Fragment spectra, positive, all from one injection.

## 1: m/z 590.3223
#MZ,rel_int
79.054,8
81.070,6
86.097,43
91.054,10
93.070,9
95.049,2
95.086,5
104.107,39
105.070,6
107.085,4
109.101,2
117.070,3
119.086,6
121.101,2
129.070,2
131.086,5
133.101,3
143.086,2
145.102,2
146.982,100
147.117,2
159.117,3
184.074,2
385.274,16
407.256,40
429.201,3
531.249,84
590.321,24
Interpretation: Tentatively the lipid LPC 22:6 (C30H50NO7P, [M+Na]+). RT = 10.0 min.
Assigned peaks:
- 590.321 C30H50NNaO7P+ (precursor)
- 531.249 C27H41NaO7P+ loss of C3H9N
- 385.274 C25H37O3+
- 146.982 C2H5NaO4P+
- 131.086 C10H11+
- 119.086 C9H11+
- 107.085 C8H11+
- 105.070 C8H9+
- 104.107 C5H14NO+
- 95.086 C7H11+
- 93.070 C7H9+
- 91.054 C7H7+
- 86.097 C5H12N+
- 81.070 C6H9+
- 79.054 C6H7+

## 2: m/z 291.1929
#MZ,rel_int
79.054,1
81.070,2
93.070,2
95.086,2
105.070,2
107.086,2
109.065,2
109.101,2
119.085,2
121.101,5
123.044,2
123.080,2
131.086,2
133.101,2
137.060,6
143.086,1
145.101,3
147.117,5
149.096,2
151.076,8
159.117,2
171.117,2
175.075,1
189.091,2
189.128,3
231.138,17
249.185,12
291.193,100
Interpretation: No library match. No confident formula. Fragments with one fitting formula: 121.101 C9H13+, 109.101 C8H13+, 109.065 C7H9O+, 107.086 C8H11+, 95.086 C7H11+, 93.070 C7H9+, 81.070 C6H9+, 79.054 C6H7+. RT = 10.0 min

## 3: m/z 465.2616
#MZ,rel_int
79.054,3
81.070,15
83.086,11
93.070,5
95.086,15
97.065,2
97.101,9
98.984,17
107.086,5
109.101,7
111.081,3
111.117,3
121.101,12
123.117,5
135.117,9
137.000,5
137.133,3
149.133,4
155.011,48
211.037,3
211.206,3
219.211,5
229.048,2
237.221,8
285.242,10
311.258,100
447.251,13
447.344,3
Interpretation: Tentative composition C22H42O8P+. RT = 10.1 min.
Assigned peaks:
- 447.251 C22H40O7P+ loss of H2O
- 311.258 C19H35O3+
- 285.242 C17H33O3+
- 237.221 C16H29O+
- 219.211 C16H27+
- 155.011 C3H8O5P+
- 149.133 C11H17+
- 137.000 C3H6O4P+
- 135.117 C10H15+
- 123.117 C9H15+
- 121.101 C9H13+
- 109.101 C8H13+
- 107.086 C8H11+
- 98.984 H4O4P+
- 97.101 C7H13+
- 95.086 C7H11+
- 93.070 C7H9+
- 83.086 C6H11+
- 81.070 C6H9+

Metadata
Organism or sample type: Pseudo-nitzschia delicatissima
Acquired on: Q-Exactive
Preparation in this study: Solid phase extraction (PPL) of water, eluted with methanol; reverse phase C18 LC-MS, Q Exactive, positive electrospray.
Material: culture dissolved organic matter
Extract: unfiltered
Dataset: Pseudonitzschia Metabolomes
